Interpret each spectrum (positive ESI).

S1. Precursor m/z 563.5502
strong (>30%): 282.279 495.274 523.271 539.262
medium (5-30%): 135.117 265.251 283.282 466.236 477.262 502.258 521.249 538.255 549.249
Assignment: The ion is C36H71N2O2+. A better scan would help confirm this. Some main peaks are unassigned, so the spectrum may be mixed. Elutes at 9.9 min.

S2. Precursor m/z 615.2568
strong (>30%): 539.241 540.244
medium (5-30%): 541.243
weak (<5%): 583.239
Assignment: Best ion formula, uncertain: C34H40NaO9+. (p = 0.66). Elutes at 10.3 min.
Possible structures for C34H40O9 [M+Na]+ (probability): COc1cc(CC2CC#CC3CCCC34CCC(C4)Oc3cc(cc(O)c3O)C3CC(OC(=O)CO)CC2O3)ccc1O (in silico) 17% | something else 83%

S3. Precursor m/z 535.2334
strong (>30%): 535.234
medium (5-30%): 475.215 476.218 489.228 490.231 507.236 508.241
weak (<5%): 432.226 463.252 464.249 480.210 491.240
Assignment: Precursor loses CO to 507.236, CO2 to 491.240, CH2O2 to 489.228, C2H4O2 to 475.215. Candidate ion formulas, none certain: C31H35O8+ (score 0.51, explains 84%). Assuming C31H35O8+: assigned ions: 507.236 C30H35O7+, 491.240 C30H35O6+, 489.228 C30H33O6+, 475.215 C29H31O6+, 463.252 C29H35O5+. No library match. Elutes at 10.3 min.

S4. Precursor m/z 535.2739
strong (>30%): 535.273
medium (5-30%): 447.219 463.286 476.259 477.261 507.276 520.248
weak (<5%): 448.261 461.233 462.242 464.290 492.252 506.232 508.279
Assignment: Precursor loses CO to 507.276. No confident formula. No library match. Elutes at 10.4 min.

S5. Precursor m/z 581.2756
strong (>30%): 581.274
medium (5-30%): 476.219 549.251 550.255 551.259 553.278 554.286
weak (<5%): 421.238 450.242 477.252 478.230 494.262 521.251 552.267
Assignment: Likely formula C34H36N4O5 ([M+H]+, ion C34H37N4O5+). Likely class: Tetrapyrroles and derivatives. (p = 0.77). Elutes at 10.5 min.
Annotated peaks: 478.230: C27H32N3O5+ | 521.251: C32H33N4O3+ (loss of C2H4O2) | 549.251: C33H33N4O4+ (loss of CH4O) | 553.278: C33H37N4O4+ (loss of CO) | 581.274: precursor

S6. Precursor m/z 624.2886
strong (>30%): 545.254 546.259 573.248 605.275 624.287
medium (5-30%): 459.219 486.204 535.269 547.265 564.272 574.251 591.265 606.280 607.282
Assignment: Candidate ion formulas, none certain: C27H46NO15+ (score 0.51, explains 100%). Assuming C27H46NO15+: assigned ions: 547.265 C22H43O15+, 545.254 C26H41O12+, 535.269 C25H43O12+, 459.219 C22H35O10+. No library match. Elutes at 10.8 min.

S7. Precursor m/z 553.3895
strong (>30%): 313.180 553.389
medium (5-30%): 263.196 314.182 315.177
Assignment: Likely formula C30H58O5S ([M+Na]+, ion C30H58NaO5S+). (p = 0.71). Elutes at 12.5 min.
Possible structures for C30H58O5S [M+Na]+ (probability): Didodecyl 3,3'-sulphinylbispropionate, CCCCCCCCCCCCOC(=O)CC[S+]([O-])CCC(=O)OCCCCCCCCCCCC 37% | something else 63%
Annotated peaks: 263.196: C15H28NaO2+ | 553.389: precursor

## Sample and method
Source given for the study: Homo sapiens
Mass spectrometer: maXis
Dataset: Mattress Dust
